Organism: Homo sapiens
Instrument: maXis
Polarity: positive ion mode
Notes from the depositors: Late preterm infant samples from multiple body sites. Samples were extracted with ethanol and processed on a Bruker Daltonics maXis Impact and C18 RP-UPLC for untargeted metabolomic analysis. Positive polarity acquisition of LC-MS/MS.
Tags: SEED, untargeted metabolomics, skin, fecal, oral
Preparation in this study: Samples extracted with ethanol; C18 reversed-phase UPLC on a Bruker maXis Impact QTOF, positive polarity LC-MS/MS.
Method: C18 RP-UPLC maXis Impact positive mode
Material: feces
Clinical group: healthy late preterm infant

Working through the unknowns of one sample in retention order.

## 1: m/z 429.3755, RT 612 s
{165.092, 100}[C10H13O2+] {191.108, 18}[C12H15O2+] {177.092, 16}[C11H13O2+] {205.123, 16}[C13H17O2+] {163.113, 15}[C11H15O+] {429.376, 13}[C29H49O2+ (precursor)] {149.098, 11}[C10H13O+] {166.096, 9} {219.140, 9}[C14H19O2+] {175.112, 5}[C12H15O+] {137.098, 5}[C9H13O+] {167.072, 3} {164.084, 3} {233.154, 3} {177.129, 3} {135.082, 3} {179.109, 3} {201.129, 3} {187.114, 3} {173.134, 3} {159.118, 3} {203.107, 3} {289.219, 3} {247.169, 2} {303.231, 2} {151.077, 2} {178.094, 2} {95.088, 2} {192.111, 2} {109.102, 2} {121.102, 2} {139.077, 2} {411.364, 2} {203.146, 2} {275.202, 2} {261.188, 2}
Which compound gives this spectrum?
Likely formula C29H48O2 ([M+H]+, ion C29H49O2+). This scan alone may not settle the call. (p = 0.75).
Structure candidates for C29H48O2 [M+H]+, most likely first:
  Cc1c(C)c2c(c(C)c1O)CCC(C)(C=CCC(C)CCCC(C)CCCC(C)C)O2: 0.15
  Cc1c(C)c2c(c(C)c1O)CCC(C)(CCCC(C)CCCC(C)CCC1CC1C)O2: 0.04
  C=C(C)C(CCC(C)CCCC(C)C)CCC1(C)CCc2c(C)c(O)c(C)c(C)c2O1: 0.04
  CCCCCCCCCCCCCC=CCC1(C)CCc2c(C)c(O)c(C)c(C)c2O1: 0.03
  something else: 0.74

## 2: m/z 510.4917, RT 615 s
{264.270, 100}[C18H34N+] {236.239, 27}[C16H30N+] {265.274, 23} {282.281, 18}[C18H36NO+] {252.271, 13}[C17H34N+] {237.242, 6} {254.249, 5}[C16H32NO+] {283.284, 4} {492.483, 3} {224.239, 3} {253.273, 3} {266.278, 2} {228.234, 1} {208.209, 1} {255.254, 1} {82.067, 1} {493.487, 1} {474.465, 1}
Which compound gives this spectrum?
A weak lead: Cer 32:1;O2, C32H63NO3, [M+H]+. (p = 0.59)

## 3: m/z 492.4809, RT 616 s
{264.270, 100}[C18H34N+] {236.239, 27}[C16H30N+] {265.273, 22} {282.282, 15}[C18H36NO+] {252.270, 12}[C17H34N+] {237.241, 4} {224.238, 3} {254.249, 3} {283.285, 3} {82.069, 2} {253.274, 2} {381.804, 2} {492.484, 2}[C32H62NO2+ (precursor)] {228.233, 2} {266.275, 2} {336.802, 2} {318.789, 1} {256.267, 1} {426.799, 1} {255.252, 1} {462.474, 1} {208.206, 1} {187.036, 1}
Annotation?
A weak lead: Cer 32:1;O2, C32H63NO3, [M+H-H2O]+. (p = 0.68)

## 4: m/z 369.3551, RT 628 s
{147.118, 100}[C11H15+] {161.134, 70}[C12H17+] {369.355, 50}[C27H45+ (precursor)] {135.118, 45}[C10H15+] {109.103, 44}[C8H13+] {95.087, 32}[C7H11+] {133.103, 29}[C10H13+] {175.149, 28}[C13H19+ (loss of C14H26)] {119.087, 28}[C9H11+] {149.133, 23}[C11H17+] {105.071, 21}[C8H9+] {107.087, 20}[C8H11+] {121.102, 19}[C9H13+] {215.182, 18}[C16H23+ (loss of C11H22)] {81.072, 18}[C6H9+] {93.072, 16}[C7H9+] {123.118, 16}[C9H15+] {148.122, 12} {159.119, 12}[C12H15+] {145.101, 11}[C11H13+] {189.166, 11}[C14H21+ (loss of C13H24)] {163.149, 10}[C12H19+] {201.166, 10}[C15H21+ (loss of C12H24)] {187.149, 10}[C14H19+ (loss of C13H26)] {162.136, 10} {259.244, 9}[C19H31+ (loss of C8H14)] {243.211, 8}[C18H27+ (loss of C9H18)] {229.196, 8}[C17H25+ (loss of C10H20)] {91.057, 8} {173.134, 8}[C13H17+ (loss of C14H28)] {203.182, 7}[C15H23+ (loss of C12H22)] {257.228, 7}[C19H29+ (loss of C8H16)] {233.229, 7}[C17H29+ (loss of C10H16)] {247.244, 6}[C18H31+ (loss of C9H14)] {287.277, 6}[C21H35+ (loss of C6H10)] {193.198, 6}
Best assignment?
Likely formula C27H48O2 ([M+H-2H2O]+, ion C27H45+). Class: Steroids and steroid derivatives. This scan alone may not settle the call. (p = 0.71).
Structure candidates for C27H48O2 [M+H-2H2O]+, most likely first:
  5-beta-cholestan-3-beta,6-beta-diol, CC(C)CCCC(C)C1CCC2C3CC(O)C4CC(O)CCC4(C)C3CCC12C: 0.10
  CC(C)CCCC(C)C1CCC2C3CCC4CC(O)CC(O)C4(C)C3CCC12C: 0.05
  5beta-cholestane-3alpha,7alpha-diol, CC(C)CCCC(C)C1CCC2C3C(O)CC4CC(O)CCC4(C)C3CCC12C: 0.04
  5alpha-Hydroxycholesterol, CC(C)CCCC(C)C1CCC2C3CCC4(O)CC(O)CCC4(C)C3CCC12C: 0.04
  something else: 0.77

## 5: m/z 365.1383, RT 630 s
{365.140, 100}[C20H22NaO5+ (precursor)] {147.118, 35}[C11H15+] {161.133, 19}[C12H17+] {175.150, 15}[C13H19+ (loss of C7H3NaO5)] {95.088, 14}[C7H11+] {179.144, 14}[C12H19O+ (loss of C8H3NaO4)] {105.072, 9}[C8H9+] {135.119, 9} {243.106, 9} {159.118, 8}[C12H15+] {121.102, 7}[C9H13+] {109.102, 7}[C8H13+] {133.101, 7}[C10H13+] {81.072, 7} {97.101, 6}[C7H13+] {119.088, 6} {93.070, 6}[C7H9+] {215.177, 5} {107.087, 5}[C8H11+] {149.135, 5}[C11H17+] {173.132, 5} {247.246, 4} {137.136, 4} {201.163, 4}
Which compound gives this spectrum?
Ion formula probably C20H22NaO5+. This scan alone may not settle the call. (p = 0.74)

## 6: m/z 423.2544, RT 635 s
{180.990, 100}[C4H6O6P+] {152.995, 58}[C3H6O5P+] {162.980, 36}[C4H4O5P+] {199.000, 14}[C4H8O7P+] {134.986, 12}[C3H4O4P+] {181.993, 9} {146.985, 6}[C4H4O4P+] {237.053, 6}[C8H14O6P+ (loss of C12H26O)] {161.130, 4} {421.230, 4} {121.103, 4}
Best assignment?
[M+H]+ of C20H39O7P; best candidate, uncertain: dibutyl 2-dibutoxyphosphorylbutanedioate, CCCCOC(=O)CC(C(=O)OCCCC)P(=O)(OCCCC)OCCCC. This scan alone may not settle the call. (p = 0.52).
Structure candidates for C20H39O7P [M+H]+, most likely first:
  dibutyl 2-dibutoxyphosphorylbutanedioate, CCCCOC(=O)CC(C(=O)OCCCC)P(=O)(OCCCC)OCCCC: 0.52
  something else: 0.48

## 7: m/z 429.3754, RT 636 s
{165.092, 100}[C10H13O2+] {164.084, 15} {205.123, 14}[C13H17O2+] {177.092, 12}[C11H13O2+] {191.108, 12}[C12H15O2+] {429.375, 11}[C29H49O2+ (precursor)] {163.113, 11}[C11H15O+] {166.096, 10} {149.097, 9}[C10H13O+] {219.139, 7}[C14H19O2+] {137.097, 5}[C9H13O+] {175.113, 4} {233.154, 3} {135.082, 3} {136.089, 3} {187.112, 3} {201.129, 2} {177.128, 2} {247.171, 2} {206.127, 2} {159.118, 2} {178.096, 2} {189.128, 2} {109.103, 2} {303.233, 2} {261.186, 2} {275.201, 2} {192.111, 2} {289.219, 2} {173.134, 2} {95.087, 1} {215.144, 1} {401.343, 1} {139.076, 1} {179.107, 1} {411.365, 1}
Best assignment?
Likely formula C29H48O2 ([M+H]+, ion C29H49O2+). Class: Prenol lipids. (p = 0.74).
Structure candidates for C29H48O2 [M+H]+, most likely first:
  C=C(C)CCCC(C)CCCC(C)CCCC1(C)CCc2c(C)c(O)c(C)c(C)c2O1: 0.30
  C=C(C)C(CCC(C)CCCC(C)C)CCC1(C)CCc2c(C)c(O)c(C)c(C)c2O1: 0.03
  something else: 0.67

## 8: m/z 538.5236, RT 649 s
{264.271, 100}[C18H34N+] {265.274, 20} {282.281, 16}[C18H36NO+] {252.270, 11}[C17H34N+] {236.239, 9}[C16H30N+] {283.285, 3} {520.512, 3} {253.273, 2} {266.278, 2} {237.242, 2} {521.515, 2} {256.265, 2} {254.250, 1} {502.501, 1}
Annotation?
A weak lead: Cer 34:1;O2, C34H67NO3, [M+H]+. This scan alone may not settle the call. (p = 0.64)

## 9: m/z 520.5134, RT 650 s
{264.270, 100}[C18H34N+] {265.273, 21} {282.281, 18}[C18H36NO+] {252.270, 11}[C17H34N+] {236.239, 8}[C16H30N+] {283.284, 4} {520.512, 2}[C34H66NO2+ (precursor)] {237.242, 2} {254.249, 2} {253.271, 2} {256.268, 2} {224.240, 2} {502.495, 1} {506.529, 1} {82.069, 1} {266.276, 1} {95.086, 1}
What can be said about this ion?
Likely the lipid Cer 34:1;O2 (C34H67NO3, [M+H-H2O]+). (p = 0.72)

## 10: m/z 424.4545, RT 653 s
{424.454, 100}[C28H58NO+ (precursor)] {200.202, 10}[C12H26NO+] {172.171, 4}[C10H22NO+] {180.992, 3} {228.232, 2}[C14H30NO+ (loss of C14H28)] {256.266, 2}[C16H34NO+ (loss of C12H24)] {152.997, 1} {162.981, 1} {284.297, 1}[C18H38NO+ (loss of C10H20)] {201.205, 1} {88.078, 1}[C4H10NO+] {102.094, 1}[C5H12NO+] {199.003, 1}
Identity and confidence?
Likely formula C28H57NO ([M+H]+, ion C28H58NO+). Class: Fatty Acyls. This scan alone may not settle the call. (p = 0.90).
Structure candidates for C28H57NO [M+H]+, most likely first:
  N-hexadecyldodecanamide, CCCCCCCCCCCCCCCCNC(=O)CCCCCCCCCCC: 0.41
  N-dodecylhexadecanamide, CCCCCCCCCCCCCCCC(=O)NCCCCCCCCCCCC: 0.13
  N-octadecyldecanamide, CCCCCCCCCCCCCCCCCCNC(=O)CCCCCCCCC: 0.07
  N-octylicosanamide, CCCCCCCCCCCCCCCCCCCC(=O)NCCCCCCCC: 0.04
  N-tetradecyltetradecanamide, CCCCCCCCCCCCCCNC(=O)CCCCCCCCCCCCC: 0.03
  something else: 0.32

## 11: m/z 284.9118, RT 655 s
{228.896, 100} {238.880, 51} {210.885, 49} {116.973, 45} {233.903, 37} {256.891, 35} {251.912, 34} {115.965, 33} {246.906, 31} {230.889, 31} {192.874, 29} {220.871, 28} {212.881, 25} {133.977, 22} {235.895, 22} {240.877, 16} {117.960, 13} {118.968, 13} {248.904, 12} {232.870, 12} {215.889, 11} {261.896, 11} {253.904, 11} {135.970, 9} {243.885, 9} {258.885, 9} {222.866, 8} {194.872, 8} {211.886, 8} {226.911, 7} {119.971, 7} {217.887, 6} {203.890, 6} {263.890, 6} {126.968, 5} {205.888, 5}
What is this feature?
Reads as inorganic or metal-containing ion. (p = 0.80)

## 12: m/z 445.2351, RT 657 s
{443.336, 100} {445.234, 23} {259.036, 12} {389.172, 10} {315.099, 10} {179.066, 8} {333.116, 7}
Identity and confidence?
Ion formula probably C20H39NaO7P+. This scan alone may not settle the call. Some main peaks are unassigned, so the spectrum may be mixed.

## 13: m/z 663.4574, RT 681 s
{495.268, 100}[C30H40O4P+ (loss of C12H24)] {551.334, 60}[C34H48O4P+ (loss of C8H16)] {607.396, 38}[C38H56O4P+ (loss of C4H8)] {661.541, 36} {552.337, 33} {496.272, 31} {439.208, 25}[C26H32O4P+] {117.092, 22} {389.255, 22} {663.460, 21}[C42H64O4P+ (precursor)] {447.295, 20} {467.312, 20} {608.396, 18} {438.295, 18} {380.247, 16} {409.277, 16} {525.360, 15} {621.423, 15} {563.376, 14} {313.201, 12} {496.335, 12} {467.814, 11} {505.338, 11} {409.771, 10} {440.207, 9} {438.792, 9} {383.144, 8}[C22H24O4P+] {157.124, 8} {371.246, 8} {157.102, 8}[C12H13+] {351.229, 7} {380.752, 7} {186.125, 7} {175.135, 7} {331.208, 7} {233.175, 6}
Identity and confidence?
Likely Tris(2,4-di-tert-butylphenyl)phosphate, CC(C)(C)c1ccc(OP(=O)(Oc2ccc(C(C)(C)C)cc2C(C)(C)C)Oc2ccc(C(C)(C)C)cc2C(C)(C)C)c(C(C)(C)C)c1 (C42H63O4P, [M+H]+). (p = 0.78).
Structure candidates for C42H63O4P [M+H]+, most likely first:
  Tris(2,4-di-tert-butylphenyl)phosphate, CC(C)(C)c1ccc(OP(=O)(Oc2ccc(C(C)(C)C)cc2C(C)(C)C)Oc2ccc(C(C)(C)C)cc2C(C)(C)C)c(C(C)(C)C)c1: 0.78
  something else: 0.22

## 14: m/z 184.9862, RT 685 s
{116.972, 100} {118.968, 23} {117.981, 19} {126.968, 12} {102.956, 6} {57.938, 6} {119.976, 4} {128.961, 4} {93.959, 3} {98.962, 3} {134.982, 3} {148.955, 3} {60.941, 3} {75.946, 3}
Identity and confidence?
Reads as inorganic or metal-containing ion. (p = 0.80)

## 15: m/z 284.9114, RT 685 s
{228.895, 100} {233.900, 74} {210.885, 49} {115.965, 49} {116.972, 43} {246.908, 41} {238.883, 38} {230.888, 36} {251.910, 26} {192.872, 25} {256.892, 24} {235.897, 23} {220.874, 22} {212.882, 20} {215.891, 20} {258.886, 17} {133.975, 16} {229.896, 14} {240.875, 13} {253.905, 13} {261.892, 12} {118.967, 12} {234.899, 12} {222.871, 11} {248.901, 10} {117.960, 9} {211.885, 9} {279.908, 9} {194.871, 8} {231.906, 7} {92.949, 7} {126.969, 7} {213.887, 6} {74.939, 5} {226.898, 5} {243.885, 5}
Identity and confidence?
Reads as inorganic or metal-containing ion. (p = 0.80)

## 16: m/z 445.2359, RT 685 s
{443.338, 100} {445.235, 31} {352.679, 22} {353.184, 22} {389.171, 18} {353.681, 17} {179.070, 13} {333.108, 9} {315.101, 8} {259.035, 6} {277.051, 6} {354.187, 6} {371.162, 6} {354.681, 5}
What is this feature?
Ion formula probably C20H39NaO7P+. This scan alone may not settle the call. Some main peaks are unassigned, so the spectrum may be mixed.
